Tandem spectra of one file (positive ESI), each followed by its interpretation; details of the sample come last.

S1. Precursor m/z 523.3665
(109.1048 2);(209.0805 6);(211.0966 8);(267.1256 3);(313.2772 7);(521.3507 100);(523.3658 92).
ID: Ion formula probably C28H52NaO7+. Retention time: 8.6 min.

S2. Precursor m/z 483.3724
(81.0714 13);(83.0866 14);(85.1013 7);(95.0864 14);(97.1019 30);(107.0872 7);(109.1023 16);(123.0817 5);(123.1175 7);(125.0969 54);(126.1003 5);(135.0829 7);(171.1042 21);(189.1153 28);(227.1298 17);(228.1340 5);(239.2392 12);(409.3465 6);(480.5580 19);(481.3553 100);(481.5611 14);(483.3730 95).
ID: By mass alone: 109.1023 C8H13+, 107.0872 C8H11+, 97.1019 C7H13+, 85.1013 C6H13+, 83.0866 C6H11+, 81.0714 C6H9+. Ranked ion formulas (unconfirmed): C28H51O6+ 0.47. Retention time: 8.6 min.

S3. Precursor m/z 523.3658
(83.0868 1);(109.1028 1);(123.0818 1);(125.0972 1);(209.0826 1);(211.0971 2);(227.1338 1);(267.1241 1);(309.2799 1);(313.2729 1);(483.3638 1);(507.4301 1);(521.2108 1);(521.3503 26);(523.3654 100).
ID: Ion formula probably C28H52NaO7+. Retention time: 8.6 min.

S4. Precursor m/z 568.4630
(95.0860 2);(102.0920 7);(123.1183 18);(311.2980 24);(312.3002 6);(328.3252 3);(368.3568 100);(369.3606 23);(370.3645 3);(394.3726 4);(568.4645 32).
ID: Ion C33H62NO6+, likely [M+H]+ of C33H61NO6; structure open. Retention time: 8.7 min.
Structure candidates for C33H61NO6 [M+H]+, most likely first: CCCCCCCCCCCCCCCCCC(=O)OCCN1C(C)(C)CC(OC(=O)CCC(=O)O)CC1(C)C (in silico) (0.22); not listed (0.78)
Peaks: 102.0920: C5H12NO+; 123.1183: C9H15+; 311.2980: C20H39O2+; 368.3568: C23H46NO2+; 568.4645: C33H62NO6+ (precursor)

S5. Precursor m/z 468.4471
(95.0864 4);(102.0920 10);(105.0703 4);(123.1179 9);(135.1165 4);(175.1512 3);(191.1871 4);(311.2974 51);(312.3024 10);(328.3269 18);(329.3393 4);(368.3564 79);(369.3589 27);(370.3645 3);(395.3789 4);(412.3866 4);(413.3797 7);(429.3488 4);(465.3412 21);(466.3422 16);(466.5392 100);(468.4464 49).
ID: Composition C29H58NO3+; not identified further. Likely class: Fatty Acyls. This scan alone may not settle the call. Retention time: 8.7 min.
Peaks: 95.0864: C7H11+; 102.0920: C5H12NO+; 123.1179: C9H15+; 135.1165: C10H15+; 311.2974: C20H39O2+; 329.3393: C21H45O2+; 368.3564: C23H46NO2+; 468.4464: C29H58NO3+ (precursor)

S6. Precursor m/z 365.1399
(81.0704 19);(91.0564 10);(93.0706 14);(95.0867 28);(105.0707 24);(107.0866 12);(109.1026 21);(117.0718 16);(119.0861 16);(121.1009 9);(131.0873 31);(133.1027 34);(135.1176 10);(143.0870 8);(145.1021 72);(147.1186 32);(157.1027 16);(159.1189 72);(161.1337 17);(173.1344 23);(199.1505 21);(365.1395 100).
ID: Ion formula probably C22H21O5+. Retention time: 8.7 min.
Peaks: 81.0704: C6H9+; 91.0564: C7H7+; 93.0706: C7H9+; 95.0867: C7H11+; 105.0707: C8H9+; 107.0866: C8H11+; 109.1026: C8H13+; 117.0718: C9H9+; 119.0861: C9H11+; 121.1009: C9H13+; 131.0873: C10H11+; 133.1027: C10H13+; 135.1176: C10H15+; 143.0870: C11H11+; 145.1021: C11H13+; 147.1186: C11H15+; 157.1027: C12H13+; 159.1189: C12H15+; 365.1395: C22H21O5+ (precursor)

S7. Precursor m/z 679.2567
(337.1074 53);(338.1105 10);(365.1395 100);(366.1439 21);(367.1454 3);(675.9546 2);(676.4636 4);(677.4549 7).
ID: Ranked ion formulas (unconfirmed): C40H39O10+ 0.25. Retention time: 8.8 min.

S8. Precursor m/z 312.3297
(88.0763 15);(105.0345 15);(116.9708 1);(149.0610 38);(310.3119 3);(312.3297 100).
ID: Composition C20H42NO+; not identified further. This scan alone may not settle the call. Retention time: 8.9 min.

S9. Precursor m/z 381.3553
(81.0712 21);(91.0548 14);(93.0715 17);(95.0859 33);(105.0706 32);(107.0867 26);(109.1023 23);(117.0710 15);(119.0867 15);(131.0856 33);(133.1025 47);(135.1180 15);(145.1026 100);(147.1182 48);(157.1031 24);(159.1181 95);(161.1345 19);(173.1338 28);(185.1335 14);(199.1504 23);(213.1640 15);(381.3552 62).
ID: Ion C28H45+, likely [M+H-2H2O]+ of C28H48O2; structure open. Retention time: 9.0 min.
Peaks: 81.0712: C6H9+; 91.0548: C7H7+; 93.0715: C7H9+; 95.0859: C7H11+; 105.0706: C8H9+; 107.0867: C8H11+; 109.1023: C8H13+; 117.0710: C9H9+; 119.0867: C9H11+; 131.0856: C10H11+; 133.1025: C10H13+; 135.1180: C10H15+; 145.1026: C11H13+; 147.1182: C11H15+; 157.1031: C12H13+; 159.1181: C12H15+; 161.1345: C12H17+; 173.1338: C13H17+; 185.1335: C14H17+; 199.1504: C15H19+; 213.1640: C16H21+; 381.3552: C28H45+ (precursor)

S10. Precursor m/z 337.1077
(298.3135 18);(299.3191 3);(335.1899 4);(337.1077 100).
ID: Ion formula probably C18H18NaO5+. This scan alone may not settle the call. Retention time: 9.0 min.

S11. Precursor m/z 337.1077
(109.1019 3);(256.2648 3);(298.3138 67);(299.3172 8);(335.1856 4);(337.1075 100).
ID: Ion formula probably C18H18NaO5+. This scan alone may not settle the call. Retention time: 9.1 min.

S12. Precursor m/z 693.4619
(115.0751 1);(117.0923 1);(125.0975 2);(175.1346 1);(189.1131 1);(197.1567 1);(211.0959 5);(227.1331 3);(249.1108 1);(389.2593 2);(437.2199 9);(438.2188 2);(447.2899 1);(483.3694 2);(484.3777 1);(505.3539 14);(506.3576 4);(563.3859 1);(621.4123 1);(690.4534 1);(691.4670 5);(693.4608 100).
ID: Ion formula probably C37H66NaO10+. Retention time: 9.1 min.
Peaks: 115.0751: C6H11O2+; 117.0923: C6H13O2+; 125.0975: C8H13O+; 175.1346: C9H19O3+; 189.1131: C9H17O4+; 197.1567: C12H21O2+; 389.2593: C20H37O7+; 437.2199: C21H34NaO8+; 447.2899: C21H44NaO8+; 563.3859: C29H55O10+; 693.4608: C37H66NaO10+ (precursor)

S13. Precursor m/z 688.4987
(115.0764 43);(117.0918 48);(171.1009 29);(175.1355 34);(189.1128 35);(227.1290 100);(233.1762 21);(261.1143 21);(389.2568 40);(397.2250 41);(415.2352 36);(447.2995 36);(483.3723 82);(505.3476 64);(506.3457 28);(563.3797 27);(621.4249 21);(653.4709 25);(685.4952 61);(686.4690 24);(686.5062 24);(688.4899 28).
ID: Ion formula probably C37H70NO10+. This ion alone may not settle the call. Retention time: 9.1 min.
Peaks: 115.0764: C6H11O2+; 117.0918: C6H13O2+; 171.1009: C9H15O3+; 175.1355: C9H19O3+; 189.1128: C9H17O4+; 227.1290: C12H19O4+; 233.1762: C12H25O4+; 261.1143: C15H17O4+; 389.2568: C20H37O7+; 415.2352: C21H35O8+; 447.2995: C23H43O8+; 483.3723: C28H51O6+; 563.3797: C29H55O10+; 653.4709: C37H65O9+ loss of H2O + NH3

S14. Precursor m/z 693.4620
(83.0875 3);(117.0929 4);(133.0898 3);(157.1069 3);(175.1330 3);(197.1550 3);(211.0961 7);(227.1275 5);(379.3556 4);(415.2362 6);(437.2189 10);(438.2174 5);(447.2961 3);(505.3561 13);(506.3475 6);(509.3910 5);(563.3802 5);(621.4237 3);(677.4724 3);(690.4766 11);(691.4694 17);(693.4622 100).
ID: Composition C37H66NaO10+; not identified further. Likely class: Glycerolipids. This scan alone may not settle the call. Retention time: 9.1 min.
Peaks: 83.0875: C6H11+; 117.0929: C6H13O2+; 175.1330: C9H19O3+; 197.1550: C12H21O2+; 437.2189: C21H34NaO8+; 509.3910: C30H53O6+; 693.4622: C37H66NaO10+ (precursor)

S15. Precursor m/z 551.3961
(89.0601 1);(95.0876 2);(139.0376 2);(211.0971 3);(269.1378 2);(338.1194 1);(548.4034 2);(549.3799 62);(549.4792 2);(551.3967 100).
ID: Ion formula probably C30H56NaO7+. Retention time: 9.2 min.

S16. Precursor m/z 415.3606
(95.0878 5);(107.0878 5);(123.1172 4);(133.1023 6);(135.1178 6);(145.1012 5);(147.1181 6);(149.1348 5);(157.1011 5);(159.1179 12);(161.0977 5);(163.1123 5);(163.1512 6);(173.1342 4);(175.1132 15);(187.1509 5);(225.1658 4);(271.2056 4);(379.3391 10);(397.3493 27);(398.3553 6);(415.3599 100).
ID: Composition C28H47O2+; not identified further. This scan alone may not settle the call. Retention time: 9.2 min.
Structure candidates for C28H46O2 [M+H]+, most likely first: CC(C)C(C)C(O)CC(C)C1CCC2C3=CC=C4CC(O)CCC4(C)C3CCC21C (0.08); CC(C)=C(C)CCC(C)C1C(O)CC2C3CC=C4CC(O)CCC4(C)C3CCC21C (0.04); 5alpha-ergosta-7,22-diene-3beta,5-diol, CC(C)C(C)C=CC(C)C1CCC2C3=CCC4(O)CC(O)CCC4(C)C3CCC21C (0.03); not listed (0.85)
Peaks: 95.0878: C7H11+; 107.0878: C8H11+; 123.1172: C9H15+; 133.1023: C10H13+; 135.1178: C10H15+; 145.1012: C11H13+; 147.1181: C11H15+; 149.1348: C11H17+; 157.1011: C12H13+; 159.1179: C12H15+; 161.0977: C11H13O+; 163.1123: C11H15O+; 173.1342: C13H17+; 175.1132: C12H15O+; 187.1509: C14H19+; 225.1658: C17H21+; 271.2056: C19H27O+; 379.3391: C28H43+ loss of 2 H2O; 397.3493: C28H45O+ loss of H2O; 415.3599: C28H47O2+ (precursor)

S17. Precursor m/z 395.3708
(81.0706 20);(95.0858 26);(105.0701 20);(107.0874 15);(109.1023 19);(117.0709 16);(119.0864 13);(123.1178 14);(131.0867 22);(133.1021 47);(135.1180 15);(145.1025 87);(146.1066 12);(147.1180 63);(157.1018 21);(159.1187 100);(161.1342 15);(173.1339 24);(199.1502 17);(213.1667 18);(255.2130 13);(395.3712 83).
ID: Ion formula probably C29H47+. Likely class: Steroids and steroid derivatives. Retention time: 9.2 min.
Structure candidates, most likely first: Ikshusterol, CCC(CCC(C)C1CCC2C3C(O)C=C4CC(O)CCC4(C)C3CCC12C)C(C)C as [M+H-2H2O]+ (0.19); Stigmast-4-ene-3,6-diol, CCC(CCC(C)C1CCC2C3CC(O)C4=CC(O)CCC4(C)C3CCC12C)C(C)C as [M+H-2H2O]+ (0.04); CCC(CCC(C)C1CCC2C3C=CC4=CC=CCC4(C)C3CCC12C)C(C)C as [M+H]+ (0.04); not listed (0.73)
Peaks: 81.0706: C6H9+; 95.0858: C7H11+; 105.0701: C8H9+; 107.0874: C8H11+; 109.1023: C8H13+; 117.0709: C9H9+; 119.0864: C9H11+; 123.1178: C9H15+; 131.0867: C10H11+; 133.1021: C10H13+; 135.1180: C10H15+; 145.1025: C11H13+; 147.1180: C11H15+; 157.1018: C12H13+; 159.1187: C12H15+; 161.1342: C12H17+; 173.1339: C13H17+; 199.1502: C15H19+; 213.1667: C16H21+; 255.2130: C19H27+; 395.3712: C29H47+ (precursor)

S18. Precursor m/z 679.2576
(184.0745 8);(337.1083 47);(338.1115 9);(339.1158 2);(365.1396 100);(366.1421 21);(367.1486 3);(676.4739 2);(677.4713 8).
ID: Ranked ion formulas (unconfirmed): C40H39O10+ 0.12. Retention time: 9.3 min.

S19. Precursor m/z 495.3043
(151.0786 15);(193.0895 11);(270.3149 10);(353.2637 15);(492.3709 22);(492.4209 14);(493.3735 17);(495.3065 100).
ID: Composition C29H45NaO3P+; not identified further. This ion alone may not settle the call. Retention time: 9.4 min.

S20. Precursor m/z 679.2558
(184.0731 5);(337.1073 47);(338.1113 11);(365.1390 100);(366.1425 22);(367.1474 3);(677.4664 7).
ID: Ranked ion formulas (unconfirmed): C40H39O10+ 0.14. Retention time: 9.4 min.

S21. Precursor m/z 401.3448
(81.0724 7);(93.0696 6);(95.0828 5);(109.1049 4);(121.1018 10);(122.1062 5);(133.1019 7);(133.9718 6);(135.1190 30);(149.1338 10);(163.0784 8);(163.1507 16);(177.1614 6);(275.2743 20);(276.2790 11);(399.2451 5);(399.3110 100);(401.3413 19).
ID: By mass alone: 163.1507 C12H19+, 149.1338 C11H17+, 135.1190 C10H15+. Retention time: 9.4 min.

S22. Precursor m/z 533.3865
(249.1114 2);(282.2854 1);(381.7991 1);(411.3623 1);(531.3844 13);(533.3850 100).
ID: Ion formula probably C30H54NaO6+. This ion alone may not settle the call. Retention time: 9.4 min.

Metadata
Species: Homo sapiens
Mass spectrometer: maXis
Preparation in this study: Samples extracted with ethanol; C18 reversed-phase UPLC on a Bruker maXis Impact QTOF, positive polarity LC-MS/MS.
Method: C18 RP-UPLC maXis Impact positive mode
Clinical group: healthy late preterm infant
Material: oral cavity swab
